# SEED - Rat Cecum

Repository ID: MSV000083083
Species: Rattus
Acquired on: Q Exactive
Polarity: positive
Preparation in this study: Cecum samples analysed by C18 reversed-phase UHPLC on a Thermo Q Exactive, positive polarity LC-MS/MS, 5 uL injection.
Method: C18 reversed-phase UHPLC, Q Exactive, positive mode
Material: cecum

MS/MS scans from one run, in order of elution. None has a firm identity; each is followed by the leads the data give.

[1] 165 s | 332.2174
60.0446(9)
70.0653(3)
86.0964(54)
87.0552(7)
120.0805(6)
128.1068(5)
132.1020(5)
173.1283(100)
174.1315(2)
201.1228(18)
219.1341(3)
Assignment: Main product ions: 201.1228 C9H17N2O3+, 173.1283 C8H17N2O2+, 86.0964 C5H12N+. [M+H]+ of C15H29N3O5; a weak lead is Ser-Ile-Leu, CCC(C)C(NC(=O)C(N)CO)C(=O)NC(CC(C)C)C(=O)O or something close to it. (p = 0.51).
Ranked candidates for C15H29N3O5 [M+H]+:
- Ser-Ile-Ile, CCC(C)C(NC(=O)C(NC(=O)C(N)CO)C(C)CC)C(=O)O (0.16)
- Ser-Ile-Leu, CCC(C)C(NC(=O)C(N)CO)C(=O)NC(CC(C)C)C(=O)O (0.10)
- Ser-Leu-Leu, CC(C)CC(NC(=O)C(CC(C)C)NC(=O)C(N)CO)C(=O)O (0.04)
- Ser-Leu-Ile, CCC(C)C(NC(=O)C(CC(C)C)NC(=O)C(N)CO)C(=O)O (0.04)
- something else (0.66)

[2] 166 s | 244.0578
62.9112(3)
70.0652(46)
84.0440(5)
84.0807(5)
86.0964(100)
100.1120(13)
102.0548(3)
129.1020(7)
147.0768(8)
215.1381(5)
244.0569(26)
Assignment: Composition C11H11NNaO4+; not identified further. Another ion of the same compound would help confirm this. Some main peaks are unassigned, so the spectrum may be mixed.

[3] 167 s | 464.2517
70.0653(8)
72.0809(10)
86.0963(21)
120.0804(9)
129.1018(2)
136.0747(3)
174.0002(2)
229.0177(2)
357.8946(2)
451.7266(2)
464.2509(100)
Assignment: C25H35N3NaO4+; most likely C25H35N3O4 as [M+Na]+. No structure assigned. Another ion of the same compound would help confirm this. (p = 0.80)

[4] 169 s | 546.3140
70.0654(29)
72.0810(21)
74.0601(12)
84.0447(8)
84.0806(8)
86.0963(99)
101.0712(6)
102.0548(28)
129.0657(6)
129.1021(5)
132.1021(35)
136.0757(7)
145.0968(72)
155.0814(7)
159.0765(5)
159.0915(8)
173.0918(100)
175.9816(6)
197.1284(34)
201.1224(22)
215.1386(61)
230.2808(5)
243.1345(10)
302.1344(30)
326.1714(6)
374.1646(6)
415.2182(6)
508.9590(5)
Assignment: C24H44N5O9+; most likely C24H43N5O9 as [M+H]+. No structure assigned. Class: Carboxylic acids and derivatives. (p = 0.88)

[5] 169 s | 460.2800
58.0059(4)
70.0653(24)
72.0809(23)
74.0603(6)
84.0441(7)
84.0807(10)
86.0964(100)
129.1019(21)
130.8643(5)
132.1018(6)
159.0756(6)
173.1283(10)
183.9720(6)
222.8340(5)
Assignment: Tentative composition C25H38N3O5+. Another ion of the same compound would help confirm this. (p = 0.70)

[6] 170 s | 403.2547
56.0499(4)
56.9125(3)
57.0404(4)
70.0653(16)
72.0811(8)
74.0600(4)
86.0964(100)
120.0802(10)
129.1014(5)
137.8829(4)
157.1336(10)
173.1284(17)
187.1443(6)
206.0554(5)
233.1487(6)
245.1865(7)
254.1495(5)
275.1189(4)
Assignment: C18H35N4O6+; most likely C18H34N4O6 as [M+H]+. No structure assigned. A better scan would help confirm this. (p = 0.92)

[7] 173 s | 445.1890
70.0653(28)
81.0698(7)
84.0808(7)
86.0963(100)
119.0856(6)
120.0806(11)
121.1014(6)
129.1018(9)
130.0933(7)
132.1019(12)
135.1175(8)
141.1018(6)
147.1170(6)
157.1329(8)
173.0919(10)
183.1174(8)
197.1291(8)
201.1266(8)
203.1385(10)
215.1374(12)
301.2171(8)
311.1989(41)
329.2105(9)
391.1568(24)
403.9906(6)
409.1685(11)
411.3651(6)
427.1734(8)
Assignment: Mass differences fit 2 H2O to 409.1685, 3 H2O to 391.1568. Fragments: 391.1568 C22H23N4OS+, 86.0963 C5H12N+, 70.0653 C4H8N+. Tentative composition C22H29N4O4S+. (p = 0.52)

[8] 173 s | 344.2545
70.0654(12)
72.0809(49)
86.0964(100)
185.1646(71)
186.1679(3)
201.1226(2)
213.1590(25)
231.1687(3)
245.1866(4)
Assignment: [M+H]+ of C17H33N3O4; a weak lead is Val-Leu-Ile, CCC(C)C(NC(=O)C(CC(C)C)NC(=O)C(N)C(C)C)C(=O)O or something close to it. (p = 0.52).
Ranked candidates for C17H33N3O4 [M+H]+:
- Val-Ile-Ile, CCC(C)C(NC(=O)C(NC(=O)C(N)C(C)C)C(C)CC)C(=O)O (0.06)
- Val-Ile-Leu, CCC(C)C(NC(=O)C(N)C(C)C)C(=O)NC(CC(C)C)C(=O)O (0.04)
- Val-Leu-Ile, CCC(C)C(NC(=O)C(CC(C)C)NC(=O)C(N)C(C)C)C(=O)O (0.03)
- something else (0.87)
